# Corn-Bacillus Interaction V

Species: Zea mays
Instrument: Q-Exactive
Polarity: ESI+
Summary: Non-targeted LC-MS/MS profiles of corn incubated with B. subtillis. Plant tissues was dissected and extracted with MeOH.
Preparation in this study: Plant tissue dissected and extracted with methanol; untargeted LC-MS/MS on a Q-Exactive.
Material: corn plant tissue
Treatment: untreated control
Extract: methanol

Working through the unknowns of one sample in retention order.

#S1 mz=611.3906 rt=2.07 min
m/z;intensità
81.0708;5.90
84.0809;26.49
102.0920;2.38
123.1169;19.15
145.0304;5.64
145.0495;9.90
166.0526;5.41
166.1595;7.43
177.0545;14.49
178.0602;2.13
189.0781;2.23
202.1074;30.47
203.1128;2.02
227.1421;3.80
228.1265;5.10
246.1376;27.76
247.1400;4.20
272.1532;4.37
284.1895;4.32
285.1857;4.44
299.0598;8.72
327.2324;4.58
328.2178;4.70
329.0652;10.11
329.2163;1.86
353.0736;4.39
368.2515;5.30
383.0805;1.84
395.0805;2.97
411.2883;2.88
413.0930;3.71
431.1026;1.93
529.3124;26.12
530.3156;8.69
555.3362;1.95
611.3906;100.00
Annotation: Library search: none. Candidate ion formulas, none certain: C32H55N2O9+ (score 0.10, explains 88%). Fragments with one fitting formula: 166.1595 C11H20N+, 102.0920 C5H12NO+, 84.0809 C5H10N+, 81.0708 C6H9+. Possible markers: 84.0809 (lysine or pipecolate immonium).

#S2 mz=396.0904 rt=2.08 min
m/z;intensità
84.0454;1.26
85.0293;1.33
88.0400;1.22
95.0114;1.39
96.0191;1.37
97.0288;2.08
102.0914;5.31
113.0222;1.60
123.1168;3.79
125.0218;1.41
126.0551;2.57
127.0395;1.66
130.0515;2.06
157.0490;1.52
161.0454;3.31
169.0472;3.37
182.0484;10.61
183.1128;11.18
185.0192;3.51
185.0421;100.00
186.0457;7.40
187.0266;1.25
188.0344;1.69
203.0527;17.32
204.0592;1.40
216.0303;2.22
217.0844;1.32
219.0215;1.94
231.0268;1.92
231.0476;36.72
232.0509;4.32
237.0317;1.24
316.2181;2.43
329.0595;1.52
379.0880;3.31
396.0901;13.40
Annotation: Likely DIMBOA + O-Hex, COc1ccc2c(c1)OC(OC1OC(CO)C(O)C(O)C1O)C(=O)N2O or a close isomer (C15H19NO10, [M+Na]+). Estimated probability 0.83.
Fragment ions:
- m/z 396.0901 precursor
- m/z 231.0476 C7H12NaO7+ (C8H7NO3 lost)
- m/z 203.0527 C6H12NaO6+ (C9H7NO4 lost)
- m/z 185.0421 C6H10NaO5+
- m/z 102.0914 C5H12NO+
Structure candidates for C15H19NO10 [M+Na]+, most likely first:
- DIMBOA + O-Hex, COc1ccc2c(c1)OC(OC1OC(CO)C(O)C(O)C1O)C(=O)N2O: 0.83
- none of these: 0.17

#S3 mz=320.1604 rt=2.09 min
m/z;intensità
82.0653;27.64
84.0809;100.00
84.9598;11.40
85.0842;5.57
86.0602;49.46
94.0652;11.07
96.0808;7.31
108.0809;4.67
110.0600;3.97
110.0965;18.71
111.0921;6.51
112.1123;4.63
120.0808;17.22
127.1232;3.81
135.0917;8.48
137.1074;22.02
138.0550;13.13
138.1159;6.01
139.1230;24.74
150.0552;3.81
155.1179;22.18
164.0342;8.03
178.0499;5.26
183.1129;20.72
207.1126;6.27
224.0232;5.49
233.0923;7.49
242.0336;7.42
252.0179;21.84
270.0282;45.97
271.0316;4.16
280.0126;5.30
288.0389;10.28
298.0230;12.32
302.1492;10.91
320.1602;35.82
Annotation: C16H22N3O4+; most likely C16H21N3O4 as [M+H]+. No structure assigned. This scan alone may not settle the call. Estimated probability 0.81.
Fragment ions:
- m/z 320.1602 precursor
- m/z 302.1492 C16H20N3O3+ (H2O lost)
- m/z 233.0923 C12H13N2O3+ (C4H9NO lost)
- m/z 207.1126 C11H15N2O2+ (C5H7NO2 lost)
- m/z 183.1129 C9H15N2O2+ (C7H7NO2 lost)
- m/z 178.0499 C9H8NO3+ (C7H14N2O lost)
- m/z 164.0342 C8H6NO3+ (C8H16N2O lost)
- m/z 155.1179 C8H15N2O+ (C8H7NO3 lost)
- m/z 139.1230 C8H15N2+ (C8H7NO4 lost)
- m/z 138.0550 C7H8NO2+ (C9H14N2O2 lost)
- m/z 137.1074 C8H13N2+ (C8H9NO4 lost)
- m/z 135.0917 C8H11N2+ (C8H11NO4 lost)
- m/z 120.0808 C8H10N+
- m/z 112.1123 C7H14N+
- m/z 111.0921 C6H11N2+
- m/z 110.0965 C7H12N+
- m/z 108.0809 C7H10N+
- m/z 96.0808 C6H10N+
- m/z 94.0652 C6H8N+
- m/z 86.0602 C4H8NO+
- m/z 84.0809 C5H10N+
- m/z 82.0653 C5H8N+
Structure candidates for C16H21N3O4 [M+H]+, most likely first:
- Gly-Phe-Pro, NCC(=O)NC(Cc1ccccc1)C(=O)N1CCCC1C(=O)O: 0.38
- Phe-Gly-Pro, NC(Cc1ccccc1)C(=O)NCC(=O)N1CCCC1C(=O)O: 0.08
- none of these: 0.54

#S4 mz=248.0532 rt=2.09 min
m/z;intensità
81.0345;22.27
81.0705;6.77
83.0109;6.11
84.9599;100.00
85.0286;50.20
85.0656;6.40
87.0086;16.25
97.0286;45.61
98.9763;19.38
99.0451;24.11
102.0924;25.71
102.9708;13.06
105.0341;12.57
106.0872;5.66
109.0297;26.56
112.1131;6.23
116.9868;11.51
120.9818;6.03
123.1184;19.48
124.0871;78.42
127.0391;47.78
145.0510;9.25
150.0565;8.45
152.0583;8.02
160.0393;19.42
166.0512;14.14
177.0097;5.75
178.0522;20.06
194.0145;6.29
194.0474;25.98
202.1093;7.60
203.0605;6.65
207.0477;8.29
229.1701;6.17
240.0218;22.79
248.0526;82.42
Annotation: Tentative composition C10H11NNaO5+. This scan alone may not settle the call.

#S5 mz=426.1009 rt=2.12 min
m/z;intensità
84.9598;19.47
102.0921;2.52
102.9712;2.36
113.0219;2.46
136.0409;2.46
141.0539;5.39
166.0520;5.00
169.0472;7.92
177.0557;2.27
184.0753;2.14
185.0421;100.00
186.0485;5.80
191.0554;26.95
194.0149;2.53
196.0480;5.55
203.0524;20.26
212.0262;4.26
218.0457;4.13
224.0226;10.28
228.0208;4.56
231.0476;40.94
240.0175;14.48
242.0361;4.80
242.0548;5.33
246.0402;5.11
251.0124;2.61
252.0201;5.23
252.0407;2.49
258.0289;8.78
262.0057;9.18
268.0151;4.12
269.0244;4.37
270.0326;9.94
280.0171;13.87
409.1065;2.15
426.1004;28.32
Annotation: C16H21NNaO11+; most likely C16H21NO11 as [M+Na]+. No structure assigned. Likely class: Organooxygen compounds. This scan alone may not settle the call. Estimated probability 0.85.
Fragment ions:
- m/z 426.1004 precursor
- m/z 231.0476 C7H12NaO7+ (C9H9NO4 lost)
- m/z 218.0457 C11H8NO4+
- m/z 203.0524 C6H12NaO6+
- m/z 191.0554 C7H11O6+
- m/z 185.0421 C6H10NaO5+
- m/z 169.0472 C6H10NaO4+
- m/z 141.0539 C7H9O3+
Structure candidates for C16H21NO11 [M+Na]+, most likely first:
- COc1ccc2c(c1OC)OC(OC1OC(CO)C(O)C(O)C1O)C(=O)N2O: 0.38
- COc1ccc2c(c1)OC(O)(C1(O)C(O)OC(CO)C(O)C1O)C(=O)N2OC: 0.04
- COc1cc2c(cc1OC)N(O)C(=O)C(OC1OC(CO)C(O)C(O)C1O)O2 (in silico): 0.03
- COc1c(CO)ccc2c1OC(OC1OC(CO)C(O)C(O)C1O)C(=O)N2O: 0.03
- none of these: 0.52

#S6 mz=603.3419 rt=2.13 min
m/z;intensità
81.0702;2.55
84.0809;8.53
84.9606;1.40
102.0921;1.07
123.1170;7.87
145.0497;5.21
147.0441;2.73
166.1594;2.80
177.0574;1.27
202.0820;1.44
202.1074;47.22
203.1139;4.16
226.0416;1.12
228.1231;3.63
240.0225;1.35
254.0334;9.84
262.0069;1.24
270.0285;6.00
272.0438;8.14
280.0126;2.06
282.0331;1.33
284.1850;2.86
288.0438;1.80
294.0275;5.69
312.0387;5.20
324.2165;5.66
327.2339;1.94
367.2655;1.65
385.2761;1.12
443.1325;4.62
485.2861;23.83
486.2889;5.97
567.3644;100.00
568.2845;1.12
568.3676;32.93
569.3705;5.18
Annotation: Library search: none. Formula: undetermined. Losses from the precursor: HCl to 567.3644. Fragments with one fitting formula: 84.0809 C5H10N+.

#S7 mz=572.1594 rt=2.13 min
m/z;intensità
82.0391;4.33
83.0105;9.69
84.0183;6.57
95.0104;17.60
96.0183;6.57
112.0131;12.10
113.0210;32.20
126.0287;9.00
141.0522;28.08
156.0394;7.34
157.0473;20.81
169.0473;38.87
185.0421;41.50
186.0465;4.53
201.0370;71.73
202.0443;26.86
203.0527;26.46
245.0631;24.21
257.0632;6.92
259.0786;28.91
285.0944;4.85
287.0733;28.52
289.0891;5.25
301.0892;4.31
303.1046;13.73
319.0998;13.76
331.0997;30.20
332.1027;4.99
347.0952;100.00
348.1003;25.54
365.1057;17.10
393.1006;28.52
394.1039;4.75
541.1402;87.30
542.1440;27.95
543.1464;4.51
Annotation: Tentative composition C22H31NNaO15+. Estimated probability 0.64.
Fragment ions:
- m/z 541.1402 C21H28NNaO14+•
- m/z 347.0952 C12H20NaO10+
- m/z 331.0997 C12H20NaO9+
- m/z 319.0998 C11H20NaO9+
- m/z 303.1046 C11H20NaO8+
- m/z 301.0892 C11H18NaO8+
- m/z 289.0891 C10H18NaO8+
- m/z 287.0733 C10H16NaO8+
- m/z 285.0944 C11H18NaO7+
- m/z 259.0786 C9H16NaO7+
- m/z 257.0632 C9H14NaO7+
- m/z 245.0631 C8H14NaO7+
- m/z 203.0527 C6H12NaO6+
- m/z 201.0370 C6H10NaO6+
- m/z 185.0421 C6H10NaO5+
- m/z 169.0473 C6H10NaO4+
- m/z 157.0473 C5H10NaO4+
- m/z 141.0522 C5H10NaO3+
- m/z 113.0210 C3H6NaO3+
- m/z 95.0104 C3H4NaO2+
- m/z 83.0105 C2H4NaO2+

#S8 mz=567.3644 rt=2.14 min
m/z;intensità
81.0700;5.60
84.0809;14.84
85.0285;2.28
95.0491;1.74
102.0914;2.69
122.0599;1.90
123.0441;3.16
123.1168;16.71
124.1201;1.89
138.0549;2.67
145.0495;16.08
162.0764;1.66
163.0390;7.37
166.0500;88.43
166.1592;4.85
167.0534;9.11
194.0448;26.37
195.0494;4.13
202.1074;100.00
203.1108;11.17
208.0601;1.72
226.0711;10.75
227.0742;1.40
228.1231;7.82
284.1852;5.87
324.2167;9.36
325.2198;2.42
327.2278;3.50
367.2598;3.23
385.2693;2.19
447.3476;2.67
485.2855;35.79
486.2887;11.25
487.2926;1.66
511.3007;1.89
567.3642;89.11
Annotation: C30H51N2O8+; most likely C30H50N2O8 as [M+H]+. No structure assigned. This scan alone may not settle the call. Estimated probability 0.82.
Fragment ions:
- m/z 567.3642 precursor
- m/z 485.2855 C24H41N2O8+ (C6H10 lost)
- m/z 324.2167 C18H30NO4+
- m/z 284.1852 C15H26NO4+
- m/z 228.1231 C11H18NO4+
- m/z 226.0711 C10H12NO5+
- m/z 202.1074 C9H16NO4+
- m/z 194.0448 C9H8NO4+
- m/z 166.1592 C11H20N+
- m/z 166.0500 C8H8NO3+
- m/z 163.0390 C9H7O3+
- m/z 145.0495 C6H9O4+
- m/z 84.0809 C5H10N+
- m/z 81.0700 C6H9+

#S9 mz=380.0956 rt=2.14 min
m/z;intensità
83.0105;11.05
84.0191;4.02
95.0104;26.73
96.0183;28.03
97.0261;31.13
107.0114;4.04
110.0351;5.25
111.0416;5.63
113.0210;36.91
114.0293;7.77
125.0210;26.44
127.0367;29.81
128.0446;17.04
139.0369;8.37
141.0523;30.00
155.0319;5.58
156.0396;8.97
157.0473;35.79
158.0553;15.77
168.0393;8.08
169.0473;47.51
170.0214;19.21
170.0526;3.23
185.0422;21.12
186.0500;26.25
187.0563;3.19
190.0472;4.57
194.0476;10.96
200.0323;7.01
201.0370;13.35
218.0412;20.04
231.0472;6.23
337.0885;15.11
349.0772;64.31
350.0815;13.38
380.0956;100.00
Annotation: C15H19NNaO9+; most likely C15H19NO9 as [M+Na]+. No structure assigned. Estimated probability 0.81.
Fragment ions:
- m/z 380.0956 precursor
- m/z 349.0772 C14H16NNaO8+•
- m/z 337.0885 C14H18NaO8+ (HNCO lost)
- m/z 231.0472 C7H12NaO7+ (C8H7NO2 lost)
- m/z 218.0412 C9H9NNaO4+ (C6H10O5 lost)
- m/z 201.0370 C6H10NaO6+ (C9H9NO3 lost)
- m/z 200.0323 C9H7NNaO3+ (C6H12O6 lost)
- m/z 190.0472 C8H9NNaO3+ (C7H10O6 lost)
- m/z 185.0422 C6H10NaO5+ (C9H9NO4 lost)
- m/z 170.0214 C8H5NNaO2+
- m/z 169.0473 C6H10NaO4+
- m/z 157.0473 C5H10NaO4+
- m/z 155.0319 C5H8NaO4+
- m/z 141.0523 C5H10NaO3+
- m/z 139.0369 C5H8NaO3+
- m/z 127.0367 C4H8NaO3+
- m/z 125.0210 C4H6NaO3+
- m/z 113.0210 C3H6NaO3+
- m/z 111.0416 C4H8NaO2+
- m/z 107.0114 C4H4NaO2+
- m/z 97.0261 C3H6NaO2+
- m/z 95.0104 C3H4NaO2+
- m/z 83.0105 C2H4NaO2+
Structure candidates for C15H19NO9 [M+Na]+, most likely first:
- CON1C(=O)C(OC2OC(CO)C(O)C(O)C2O)Oc2ccccc21: 0.45
- none of these: 0.55

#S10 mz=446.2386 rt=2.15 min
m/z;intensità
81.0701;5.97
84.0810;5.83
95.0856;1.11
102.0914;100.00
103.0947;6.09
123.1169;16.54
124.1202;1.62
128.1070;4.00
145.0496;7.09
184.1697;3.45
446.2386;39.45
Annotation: Tentative composition C21H36NO9+. Estimated probability 0.52.
Fragment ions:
- m/z 446.2386 precursor
- m/z 145.0496 C6H9O4+
- m/z 102.0914 C5H12NO+
- m/z 84.0810 C5H10N+
- m/z 81.0701 C6H9+
Structure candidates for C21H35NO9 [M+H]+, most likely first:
- CC1(C)CC(OC(=O)CCC(=O)OCCOC(=O)CCC(=O)O)CC(C)(C)N1CCO (in silico): 0.21
- none of these: 0.79

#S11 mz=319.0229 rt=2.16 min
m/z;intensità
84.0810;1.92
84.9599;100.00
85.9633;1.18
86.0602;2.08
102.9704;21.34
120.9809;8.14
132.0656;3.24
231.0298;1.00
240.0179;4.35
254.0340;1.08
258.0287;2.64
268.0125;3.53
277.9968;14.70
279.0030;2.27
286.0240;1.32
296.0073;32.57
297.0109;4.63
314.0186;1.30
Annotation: Reads as calcium adduct ion (CaC12H11N2O6+). Estimated probability 0.58.

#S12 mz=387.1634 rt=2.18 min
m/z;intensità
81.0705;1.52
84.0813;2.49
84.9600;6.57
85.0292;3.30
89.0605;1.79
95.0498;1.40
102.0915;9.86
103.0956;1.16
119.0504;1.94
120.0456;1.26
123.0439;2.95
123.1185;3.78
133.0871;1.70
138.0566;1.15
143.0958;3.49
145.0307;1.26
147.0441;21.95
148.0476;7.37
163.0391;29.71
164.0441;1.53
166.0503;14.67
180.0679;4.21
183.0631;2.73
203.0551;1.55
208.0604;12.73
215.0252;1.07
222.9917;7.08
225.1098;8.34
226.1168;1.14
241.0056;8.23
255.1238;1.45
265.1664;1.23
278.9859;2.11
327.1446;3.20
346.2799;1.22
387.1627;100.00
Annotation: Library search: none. Formula: undetermined. Losses from the precursor: C6H10O5 to 225.1098. Fragments with one fitting formula: 89.0605 C4H9O2+, 85.0292 C4H5O2+, 84.0813 C5H10N+, 81.0705 C6H9+.

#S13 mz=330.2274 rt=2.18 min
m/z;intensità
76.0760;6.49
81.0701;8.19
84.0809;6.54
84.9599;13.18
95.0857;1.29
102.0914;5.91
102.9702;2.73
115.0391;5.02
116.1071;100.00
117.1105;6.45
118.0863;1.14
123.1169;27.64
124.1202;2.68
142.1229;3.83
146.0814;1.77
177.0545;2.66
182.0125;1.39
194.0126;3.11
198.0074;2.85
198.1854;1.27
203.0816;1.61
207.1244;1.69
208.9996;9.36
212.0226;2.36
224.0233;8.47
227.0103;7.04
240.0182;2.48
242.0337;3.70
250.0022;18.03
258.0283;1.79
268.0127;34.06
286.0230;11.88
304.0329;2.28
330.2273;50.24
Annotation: C17H32NO5+; most likely C17H31NO5 as [M+H]+. No structure assigned. Estimated probability 0.89.
Fragment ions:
- m/z 330.2273 precursor
- m/z 116.1071 C6H14NO+
- m/z 115.0391 C5H7O3+
- m/z 102.0914 C5H12NO+
- m/z 84.0809 C5H10N+
- m/z 81.0701 C6H9+
- m/z 76.0760 C3H10NO+

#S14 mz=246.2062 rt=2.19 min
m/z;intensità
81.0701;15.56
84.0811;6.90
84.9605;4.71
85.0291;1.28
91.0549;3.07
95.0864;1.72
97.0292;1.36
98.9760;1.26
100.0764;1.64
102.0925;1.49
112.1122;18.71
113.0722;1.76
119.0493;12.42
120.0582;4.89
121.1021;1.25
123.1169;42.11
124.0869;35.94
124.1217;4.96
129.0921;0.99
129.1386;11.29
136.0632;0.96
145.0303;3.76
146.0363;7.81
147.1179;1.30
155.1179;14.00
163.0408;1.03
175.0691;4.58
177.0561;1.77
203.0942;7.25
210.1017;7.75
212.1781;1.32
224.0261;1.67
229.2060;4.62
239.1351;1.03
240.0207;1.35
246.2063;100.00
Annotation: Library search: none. Formula: undetermined. Fragments with one fitting formula: 112.1122 C7H14N+, 84.0811 C5H10N+. Possible markers: 84.0811 (lysine or pipecolate immonium).

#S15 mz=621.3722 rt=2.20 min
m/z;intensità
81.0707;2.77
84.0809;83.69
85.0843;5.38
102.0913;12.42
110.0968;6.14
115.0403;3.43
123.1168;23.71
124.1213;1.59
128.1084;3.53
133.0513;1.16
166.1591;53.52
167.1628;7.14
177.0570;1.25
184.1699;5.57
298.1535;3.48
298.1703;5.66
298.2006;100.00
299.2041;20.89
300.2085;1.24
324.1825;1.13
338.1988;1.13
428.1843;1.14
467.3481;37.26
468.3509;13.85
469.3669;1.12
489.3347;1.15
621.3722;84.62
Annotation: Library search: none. Formula: undetermined. Fragments with one fitting formula: 166.1591 C11H20N+, 110.0968 C7H12N+, 84.0809 C5H10N+. Possible markers: 84.0809 (lysine or pipecolate immonium).

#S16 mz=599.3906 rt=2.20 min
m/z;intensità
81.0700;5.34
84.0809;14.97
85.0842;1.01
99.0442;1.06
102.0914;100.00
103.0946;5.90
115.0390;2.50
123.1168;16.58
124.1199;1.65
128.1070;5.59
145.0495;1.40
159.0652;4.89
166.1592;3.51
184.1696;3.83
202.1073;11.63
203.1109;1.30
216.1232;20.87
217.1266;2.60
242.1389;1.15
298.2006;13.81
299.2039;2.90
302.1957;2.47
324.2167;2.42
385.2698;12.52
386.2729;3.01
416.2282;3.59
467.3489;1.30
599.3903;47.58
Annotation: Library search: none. Candidate ion formulas, none certain: C31H55N2O9+ (score 0.28, explains 87%). Fragments with one fitting formula: 84.0809 C5H10N+, 81.0700 C6H9+.
